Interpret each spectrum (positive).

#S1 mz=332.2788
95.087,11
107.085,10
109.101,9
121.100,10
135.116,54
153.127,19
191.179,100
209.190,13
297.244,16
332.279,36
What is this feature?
Ion C18H38NO4+, likely [M+NH4]+ of C18H34O4; structure open. Observed at 0.8 min.

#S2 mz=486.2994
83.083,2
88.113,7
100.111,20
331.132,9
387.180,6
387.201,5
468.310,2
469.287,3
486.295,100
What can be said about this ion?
Fragments with one fitting formula: 100.111 C6H14N+, 88.113 C5H14N+. Candidate ion formulas, none certain: C24H44N3O5S+, score 0.10. Observed at 0.8 min.

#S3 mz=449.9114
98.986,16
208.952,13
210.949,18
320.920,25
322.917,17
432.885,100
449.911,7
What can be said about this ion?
Likely inorganic or metal-containing ion. (p = 0.80). Observed at 0.9 min.

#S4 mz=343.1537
105.034,26 = C7H5O+
163.075,100 = C10H11O2+ (loss of C10H12O3)
343.157,17 = precursor
Best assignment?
Tentatively Di(propylene glycol) dibenzoate, CC(COCC(C)OC(=O)c1ccccc1)OC(=O)c1ccccc1 (C20H22O5, [M+H]+). (p = 0.69). Observed at 0.9 min.
Candidates for C20H22O5 [M+H]+, with the chance of each: Di(propylene glycol) dibenzoate, CC(COCC(C)OC(=O)c1ccccc1)OC(=O)c1ccccc1: 0.69; 2-(2-benzoyloxypropoxy)propyl benzoate, CC(COC(=O)c1ccccc1)OCC(C)OC(=O)c1ccccc1: 0.09; 3-(3-benzoyloxypropoxy)propyl benzoate, O=C(OCCCOCCCOC(=O)c1ccccc1)c1ccccc1: 0.08; 2-(1-benzoyloxypropan-2-yloxy)propyl benzoate, CC(COC(=O)c1ccccc1)OC(C)COC(=O)c1ccccc1: 0.08; not listed: 0.06

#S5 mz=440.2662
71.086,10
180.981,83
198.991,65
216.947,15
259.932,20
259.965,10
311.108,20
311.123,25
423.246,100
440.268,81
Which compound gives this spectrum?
Ion formula probably C20H42NO7S+. A better scan would help confirm this. Observed at 0.9 min.

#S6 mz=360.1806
105.034,25 = C7H5O+
163.075,100 = C10H11O2+ (loss of C10H15NO3)
343.157,20
360.185,7
Identity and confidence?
Tentatively Di(propylene glycol) dibenzoate, CC(COCC(C)OC(=O)c1ccccc1)OC(=O)c1ccccc1 or a related isomer (C20H22O5, [M+NH4]+). (p = 0.58). Observed at 1.0 min.
Candidates for C20H22O5 [M+NH4]+, with the chance of each: Di(propylene glycol) dibenzoate, CC(COCC(C)OC(=O)c1ccccc1)OC(=O)c1ccccc1: 0.40; 3-(3-benzoyloxypropoxy)propyl benzoate, O=C(OCCCOCCCOC(=O)c1ccccc1)c1ccccc1: 0.08; 2-(2-benzoyloxypropoxy)propyl benzoate, CC(COC(=O)c1ccccc1)OCC(C)OC(=O)c1ccccc1: 0.04; 2-(1-benzoyloxypropan-2-yloxy)propyl benzoate, CC(COC(=O)c1ccccc1)OC(C)COC(=O)c1ccccc1: 0.03; not listed: 0.45

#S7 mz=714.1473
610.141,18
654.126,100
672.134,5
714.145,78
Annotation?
Mass differences fit C2H4O2 to 654.126. Candidate ion formulas, none certain: C27H33NNaO20+, score 0.18. Observed at 1.0 min.

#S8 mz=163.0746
60.044,8
77.040,54
102.090,8
103.095,35
103.956,4
105.034,100 = C7H5O+ (loss of C3H6O)
105.068,5
145.064,6 = C10H9O+ (loss of H2O)
163.075,97 = precursor
What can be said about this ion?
The ion is C10H11O2+. A better scan would help confirm this. (p = 0.93). Observed at 1.0 min.
Candidates, with the chance of each: Allyl benzoate, C=CCOC(=O)c1ccccc1 as [M+H]+: 0.26; Benzoylacetone, CC(=O)CC(=O)c1ccccc1 as [M+H]+: 0.06; cyclopropyl benzoate, O=C(OC1CC1)c1ccccc1 as [M+H]+: 0.03; 3-hydroxypropyl benzoate, O=C(OCCCO)c1ccccc1 as [M+H-H2O]+: 0.03; 2-hydroxypropyl benzoate, CC(O)COC(=O)c1ccccc1 as [M+H-H2O]+: 0.03; not listed: 0.59

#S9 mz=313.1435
91.055,78 = C7H7+
149.023,100 = C8H5O3+ (loss of C11H16O)
205.086,31 = C12H13O3+ (loss of C7H8O)
313.143,36 = precursor
What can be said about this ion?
[M+H]+ of C19H20O4; probably Benzyl butyl phthalate, CCCCOC(=O)c1ccccc1C(=O)OCc1ccccc1 or a near isomer. (p = 0.81). Observed at 1.0 min.
Candidates for C19H20O4 [M+H]+, with the chance of each: Benzyl butyl phthalate, CCCCOC(=O)c1ccccc1C(=O)OCc1ccccc1: 0.45; not listed: 0.55

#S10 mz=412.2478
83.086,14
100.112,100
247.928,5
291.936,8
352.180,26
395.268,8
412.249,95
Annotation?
Fragments with one fitting formula: 100.112 C6H14N+, 83.086 C6H11+. Observed at 1.1 min.

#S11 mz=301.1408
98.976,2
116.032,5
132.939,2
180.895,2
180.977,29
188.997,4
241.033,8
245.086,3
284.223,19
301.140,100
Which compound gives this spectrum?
The ion is C16H22NaO4+. Another ion of the same compound would help confirm this. Observed at 1.1 min.

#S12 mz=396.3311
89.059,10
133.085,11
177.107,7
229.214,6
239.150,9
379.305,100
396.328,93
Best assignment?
Mass differences fit NH3 to 379.305. Fragments with one fitting formula: 89.059 C4H9O2+. Observed at 1.2 min.

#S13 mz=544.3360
102.130,2
184.072,41 = C5H15NO4P+
355.278,2
484.123,6
526.309,2
544.339,100 = precursor
What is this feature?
Ion C28H51NO7P+, likely [M+H]+ of C28H50NO7P; structure open. A better scan would help confirm this. (p = 0.77). Observed at 1.3 min.

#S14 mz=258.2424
98.975,6
195.103,7
204.205,4
212.237,12 = C14H30N+ (loss of CH2O2)
230.248,57 = C14H32NO+ (loss of CO)
240.231,26 = C15H30NO+ (loss of H2O)
240.249,5
241.137,4
241.213,5
258.243,100 = precursor
Which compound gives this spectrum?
Ion formula probably C15H32NO2+. (p = 0.79). Observed at 1.3 min.

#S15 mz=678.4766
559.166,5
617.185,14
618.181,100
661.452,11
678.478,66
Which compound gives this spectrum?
Ion formula probably C35H68NO11+. Much of the strong signal is not assigned to this ion. Observed at 1.3 min.

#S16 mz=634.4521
133.085,3 = C6H13O3+ (piece *CCOCCOCCO)
177.118,1
247.207,2
291.232,4 = C19H31O2+ (piece *CCOCCOc1ccc(CCCCCCCCC)cc1)
335.255,2
491.284,2 = C24H43O10+ (piece *c1ccc(OCCOCCOCCOCCOCCOCCOCCOCCOCCO)cc1)
558.167,1
617.176,14
617.423,17 = C33H61O10+ (loss of NH3)
634.452,100 = precursor
Best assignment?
[M+NH4]+ of C33H60O10, probably Nonoxynol-9, CCCCCCCCCc1ccc(OCCOCCOCCOCCOCCOCCOCCOCCOCCO)cc1. Likely class: Phenol ethers. (p = 0.73). Observed at 1.4 min.
Candidates for C33H60O10 [M+NH4]+, with the chance of each: Nonoxynol-9, CCCCCCCCCc1ccc(OCCOCCOCCOCCOCCOCCOCCOCCOCCO)cc1: 0.73; CCC(C)CCC(CC)c1ccc(OCCOCCOCCOCCOCCOCCOCCOCCOCCO)cc1: 0.06; CCC(C)CC(C)(CC)c1ccc(OCCOCCOCCOCCOCCOCCOCCOCCOCCO)cc1: 0.05; CCCCCCC(C)(C)c1ccc(OCCOCCOCCOCCOCCOCCOCCOCCOCCO)cc1: 0.04; not listed: 0.12

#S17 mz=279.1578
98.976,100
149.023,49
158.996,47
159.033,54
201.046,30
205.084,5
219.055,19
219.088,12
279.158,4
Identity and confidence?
Likely calcium adduct ion: CaC10H27N2O4+. (p = 0.73). Observed at 1.5 min.

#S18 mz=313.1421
91.055,70
149.023,100 = C8H5O3+ (loss of C11H16O)
205.085,23 = C12H13O3+ (loss of C7H8O)
211.164,7
271.939,5
313.145,37 = precursor
Which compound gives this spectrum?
[M+H]+ of C19H20O4; probably Benzyl butyl phthalate, CCCCOC(=O)c1ccccc1C(=O)OCc1ccccc1 or a near isomer. Likely class: Benzene and substituted derivatives. A better scan would help confirm this. (p = 0.77). Observed at 1.5 min.
Candidates for C19H20O4 [M+H]+, with the chance of each: Benzyl butyl phthalate, CCCCOC(=O)c1ccccc1C(=O)OCc1ccccc1: 0.77; not listed: 0.23

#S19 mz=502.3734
121.063,5
133.084,5
165.089,8
177.111,4
209.119,3
247.201,4
291.229,5
359.207,20 = C18H31O7+ (loss of C9H21N)
485.348,55 = C27H49O7+ (loss of NH3)
502.374,100 = precursor
Best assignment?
Ion C27H52NO7+, likely [M+NH4]+ of C27H48O7; structure open. A better scan would help confirm this. (p = 0.79). Observed at 1.5 min.
Candidates for C27H48O7 [M+NH4]+, with the chance of each: CCCCCCC(C)(C)c1ccc(OCCOCCOCCOCCOCCOCCO)cc1: 0.36; not listed: 0.64

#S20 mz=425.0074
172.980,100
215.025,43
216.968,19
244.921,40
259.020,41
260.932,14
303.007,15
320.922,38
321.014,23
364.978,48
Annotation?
Likely inorganic or metal-containing ion. (p = 0.65). Observed at 1.6 min.

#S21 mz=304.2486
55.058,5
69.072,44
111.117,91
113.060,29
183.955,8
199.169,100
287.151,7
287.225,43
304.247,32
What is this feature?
Fragments with one fitting formula: 111.117 C8H15+. Observed at 1.6 min.

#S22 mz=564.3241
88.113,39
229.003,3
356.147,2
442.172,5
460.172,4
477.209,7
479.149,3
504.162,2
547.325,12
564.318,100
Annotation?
Fragments with one fitting formula: 88.113 C5H14N+. Candidate ion formulas, none certain: C25H52NNaO9P+, score 0.21. Observed at 1.8 min.

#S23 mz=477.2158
117.012,6
147.020,4 = C5H8O3P+
165.030,17 = C5H10O4P+
183.042,18
229.002,53 = C5H11O6P2+
379.108,16 = C15H25O7P2+ (loss of C7H14)
435.171,100 = C19H33O7P2+ (loss of C3H6)
477.215,67 = precursor
Annotation?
Ion formula probably C22H39O7P2+. (p = 0.74). Observed at 1.8 min.

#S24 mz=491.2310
117.010,4
165.032,11 = C5H10O4P+
183.042,16
229.001,38 = C5H11O6P2+
379.107,13 = C15H25O7P2+ (loss of C8H16)
435.169,100 = C19H33O7P2+ (loss of C4H8)
491.230,23 = precursor
Identity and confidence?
Ion formula probably C23H41O7P2+. (p = 0.59). Observed at 1.8 min.

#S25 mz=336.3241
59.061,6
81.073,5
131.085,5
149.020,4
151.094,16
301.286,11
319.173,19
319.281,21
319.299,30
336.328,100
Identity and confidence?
Mass differences fit H2O + NH3 to 301.286. Fragments with one fitting formula: 131.085 C10H11+, 59.061 C2H7N2+. Observed at 1.8 min.

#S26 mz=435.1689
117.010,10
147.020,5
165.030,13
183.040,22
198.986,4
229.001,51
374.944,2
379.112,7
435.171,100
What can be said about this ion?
Ion formula probably C19H33O7P2+. A better scan would help confirm this. Observed at 1.9 min.

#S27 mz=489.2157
147.019,12
175.014,5 = C6H8O4P+
241.071,5
321.028,47 = C11H15O7P2+ (loss of C12H24)
377.091,100 = C15H23O7P2+ (loss of C8H16)
433.154,100 = C19H31O7P2+ (loss of C4H8)
489.218,76 = precursor
Identity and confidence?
Ion formula probably C23H39O7P2+. Another ion of the same compound would help confirm this. (p = 0.79). Observed at 2.1 min.

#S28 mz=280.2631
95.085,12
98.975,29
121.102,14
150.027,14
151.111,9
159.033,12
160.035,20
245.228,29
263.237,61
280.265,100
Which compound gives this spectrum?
Mass differences fit NH3 to 263.237. Fragments with one fitting formula: 121.102 C9H13+, 95.085 C7H11+. Observed at 2.1 min.

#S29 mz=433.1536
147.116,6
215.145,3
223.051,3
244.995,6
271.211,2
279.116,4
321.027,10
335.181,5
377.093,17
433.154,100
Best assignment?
Ion formula probably C24H27NaO4P+. Another ion of the same compound would help confirm this. Observed at 2.2 min.

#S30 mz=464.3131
223.060,2
292.300,26 = C20H38N+ (loss of C3H9O6P)
310.308,13 = C20H40NO+ (loss of C3H7O5P)
343.011,2
343.020,2
390.277,4 = C20H41NO4P+ (loss of C3H6O2)
431.096,2
446.298,14
447.125,5
464.313,100 = precursor
What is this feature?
The ion is C23H47NO6P+. A better scan would help confirm this. (p = 0.92). Observed at 2.2 min.

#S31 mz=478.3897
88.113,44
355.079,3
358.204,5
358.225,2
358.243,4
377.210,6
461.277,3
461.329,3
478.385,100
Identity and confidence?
Fragments with one fitting formula: 88.113 C5H14N+. Candidate ion formulas, none certain: C29H52NO4+, score 0.29. Observed at 2.2 min.

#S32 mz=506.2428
147.019,10 = C5H8O3P+
321.028,34 = C11H15O7P2+ (loss of C12H27N)
335.172,4
377.090,100 = C15H23O7P2+ (loss of C8H19N)
433.154,70 = C19H31O7P2+ (loss of C4H11N)
489.214,90 = C23H39O7P2+ (loss of NH3)
506.242,22 = precursor
What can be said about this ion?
Ion C23H42NO7P2+, likely [M+NH4]+ of C23H38O7P2; structure open. (p = 0.81). Observed at 2.2 min.
Candidates for C23H38O7P2 [M+NH4]+, with the chance of each: CC(C)(C)c1cc(C(C)(C)C)c(OP2OCC3(CO2)COP(=O)(O)OC3)c(C(C)(C)C)c1 (in silico): 0.18; not listed: 0.82

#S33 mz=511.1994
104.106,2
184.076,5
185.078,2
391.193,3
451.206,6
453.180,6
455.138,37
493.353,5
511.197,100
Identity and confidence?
Ion formula probably C23H38NaO7P2+. Another ion of the same compound would help confirm this. Observed at 2.2 min.

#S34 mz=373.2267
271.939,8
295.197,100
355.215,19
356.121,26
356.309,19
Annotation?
Mass differences fit H2O to 355.215. Candidate ion formulas, none certain: C17H33N4O3S+, score 0.34. Observed at 2.2 min.

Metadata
Source: Homo sapiens
Material: plasma
Title: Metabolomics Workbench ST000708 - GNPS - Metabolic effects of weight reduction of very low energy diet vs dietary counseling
